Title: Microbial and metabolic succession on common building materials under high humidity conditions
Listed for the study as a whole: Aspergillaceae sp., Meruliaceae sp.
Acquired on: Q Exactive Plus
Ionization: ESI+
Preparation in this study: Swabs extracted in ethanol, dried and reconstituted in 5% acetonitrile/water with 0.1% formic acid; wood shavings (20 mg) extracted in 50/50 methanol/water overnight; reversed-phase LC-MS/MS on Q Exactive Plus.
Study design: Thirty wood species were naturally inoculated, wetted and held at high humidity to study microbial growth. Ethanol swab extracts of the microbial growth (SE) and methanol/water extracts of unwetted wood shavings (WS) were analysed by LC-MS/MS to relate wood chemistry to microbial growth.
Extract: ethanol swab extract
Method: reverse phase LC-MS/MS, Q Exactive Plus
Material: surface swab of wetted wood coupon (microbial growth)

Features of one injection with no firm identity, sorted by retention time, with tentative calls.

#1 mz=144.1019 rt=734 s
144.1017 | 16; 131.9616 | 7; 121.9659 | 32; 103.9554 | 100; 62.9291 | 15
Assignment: Best ion formula, uncertain: C7H14NO2+. Much of the strong signal is not assigned to this ion.

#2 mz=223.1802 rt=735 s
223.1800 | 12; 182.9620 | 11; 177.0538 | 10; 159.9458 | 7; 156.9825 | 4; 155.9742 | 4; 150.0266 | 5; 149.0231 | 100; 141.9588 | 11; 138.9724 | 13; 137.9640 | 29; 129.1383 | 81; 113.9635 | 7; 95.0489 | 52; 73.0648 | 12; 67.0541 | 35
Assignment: C13H23N2O+; most likely C13H22N2O as [M+H]+. No structure assigned. This scan alone may not settle the call.
Ranked candidates for C13H22N2O [M+H]+: 25% Nigragillin, CC=CC=CC(=O)N1CC(C)N(C)CC1C; 9% 1-(2,4,6-trimethylpiperazin-1-yl)hexa-2,4-dien-1-one, CC=CC=CC(=O)N1C(C)CN(C)CC1C; 66% other
Fragment ions: 67.0541 C5H7+; 73.0648 C4H9O+; 95.0489 C6H7O+; 129.1383 C7H17N2+; 223.1800 precursor

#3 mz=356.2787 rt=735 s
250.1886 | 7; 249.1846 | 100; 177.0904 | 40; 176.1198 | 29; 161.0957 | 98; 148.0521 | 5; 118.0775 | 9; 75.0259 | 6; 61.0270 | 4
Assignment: Best ion formula, uncertain: C20H38NO4+.
Fragment ions: 161.0957 C11H13O+; 176.1198 C12H16O+•; 177.0904 C11H13O2+

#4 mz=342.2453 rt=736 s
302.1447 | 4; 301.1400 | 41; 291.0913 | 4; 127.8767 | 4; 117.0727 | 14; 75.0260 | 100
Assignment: Best ion formula, uncertain: C19H36NO2S+. This scan alone may not settle the call.
Fragment ions: 75.0260 C3H7S+; 117.0727 C6H13S+

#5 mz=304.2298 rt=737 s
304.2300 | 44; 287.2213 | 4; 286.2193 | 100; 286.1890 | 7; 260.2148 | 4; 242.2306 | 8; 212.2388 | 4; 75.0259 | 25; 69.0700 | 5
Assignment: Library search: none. Tentative formulas, best first: C16H34NO2S+ (56% of fragment height). Losses from the precursor: H2O to 286.2193. Low-mass fragments fit 69.0700 C5H9+.

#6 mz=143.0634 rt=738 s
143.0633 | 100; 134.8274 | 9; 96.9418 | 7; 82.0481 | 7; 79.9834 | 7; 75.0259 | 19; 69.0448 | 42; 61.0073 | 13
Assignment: Best ion formula, uncertain: C6H11N2S+.
Ranked candidates for C6H10N2S [M+H]+: 12% 3-imidazol-1-ylpropane-1-thiol, SCCCn1ccnc1; 88% other
Fragment ions: 69.0448 C3H5N2+; 75.0259 C3H7S+; 143.0633 precursor

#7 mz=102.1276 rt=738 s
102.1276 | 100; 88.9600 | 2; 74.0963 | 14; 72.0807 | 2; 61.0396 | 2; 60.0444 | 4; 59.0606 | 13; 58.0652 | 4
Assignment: Likely Triethylamine, CCN(CC)CC (C6H15N, [M+H]+).

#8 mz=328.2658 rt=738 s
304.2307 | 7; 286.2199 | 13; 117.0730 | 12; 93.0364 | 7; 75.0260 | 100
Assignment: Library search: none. Tentative formulas, best first: C19H38NOS+ (73% of fragment height). Losses from the precursor: C3H6 to 286.2199.

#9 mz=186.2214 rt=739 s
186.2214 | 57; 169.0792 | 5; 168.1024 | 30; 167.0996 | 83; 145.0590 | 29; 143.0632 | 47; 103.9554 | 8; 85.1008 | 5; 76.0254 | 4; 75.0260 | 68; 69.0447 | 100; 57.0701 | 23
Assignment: Best ion formula, uncertain: C12H28N+. The call may need more than this one scan. Much of the strong signal is not assigned to this ion.

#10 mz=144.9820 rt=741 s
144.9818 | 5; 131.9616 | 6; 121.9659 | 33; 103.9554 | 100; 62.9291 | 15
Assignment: Reads as inorganic or metal-containing ion.

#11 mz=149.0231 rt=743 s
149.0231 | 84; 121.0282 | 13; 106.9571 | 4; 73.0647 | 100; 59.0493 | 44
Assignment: Best ion formula, uncertain: C8H5O3+. This scan alone may not settle the call. Much of the strong signal is not assigned to this ion.

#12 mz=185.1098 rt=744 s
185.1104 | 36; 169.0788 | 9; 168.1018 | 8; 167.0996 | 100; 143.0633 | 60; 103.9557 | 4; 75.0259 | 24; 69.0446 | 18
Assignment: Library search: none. Formula: undetermined. Losses from the precursor: H2O to 167.0996, C3H6 to 143.0633. Low-mass fragments fit 69.0446 C3H5N2+.

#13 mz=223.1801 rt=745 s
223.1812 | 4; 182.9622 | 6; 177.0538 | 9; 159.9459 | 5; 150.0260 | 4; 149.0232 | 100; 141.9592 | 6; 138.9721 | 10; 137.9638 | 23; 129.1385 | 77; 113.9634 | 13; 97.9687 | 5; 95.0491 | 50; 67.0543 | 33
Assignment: C13H23N2O+; most likely C13H22N2O as [M+H]+. No structure assigned. This scan alone may not settle the call.
Ranked candidates for C13H22N2O [M+H]+: 25% Nigragillin, CC=CC=CC(=O)N1CC(C)N(C)CC1C; 9% 1-(2,4,6-trimethylpiperazin-1-yl)hexa-2,4-dien-1-one, CC=CC=CC(=O)N1C(C)CN(C)CC1C; 66% other
Fragment ions: 67.0543 C5H7+; 95.0491 C6H7O+; 129.1385 C7H17N2+; 223.1812 precursor

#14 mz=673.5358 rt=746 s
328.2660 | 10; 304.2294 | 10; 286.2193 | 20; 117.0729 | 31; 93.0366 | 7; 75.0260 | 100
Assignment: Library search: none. Tentative formulas, best first: C38H77N2O3S2+ (100% of fragment height).

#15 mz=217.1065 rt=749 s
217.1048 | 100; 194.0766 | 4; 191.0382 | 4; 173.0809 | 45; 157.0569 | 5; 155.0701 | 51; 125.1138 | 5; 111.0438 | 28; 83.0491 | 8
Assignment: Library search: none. Tentative formulas, best first: C10H17O5+ (72% of fragment height). If right, neutral C10H16O5, [M+H]+. Under C10H17O5+: assigned ions: 173.0809 C8H13O4+, 155.0701 C8H11O3+, 111.0438 C6H7O2+, 83.0491 C5H7O+.
